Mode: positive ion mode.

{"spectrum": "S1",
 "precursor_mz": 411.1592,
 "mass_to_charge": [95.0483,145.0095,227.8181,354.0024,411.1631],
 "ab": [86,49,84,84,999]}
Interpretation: Tentative composition C18H28NaO9+. Another ion of the same compound would help confirm this. Observed at 324 s.

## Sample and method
Organism or sample type: Nepenthes x ventrata
Instrument: Bruker Daltonics maXis series
Run details: extract: polar (methanol buffer); method: diluted 1:10 injection, positive mode; time: 72 h; treatment: fed Drosophila melanogaster; material: leaf blade
Dataset: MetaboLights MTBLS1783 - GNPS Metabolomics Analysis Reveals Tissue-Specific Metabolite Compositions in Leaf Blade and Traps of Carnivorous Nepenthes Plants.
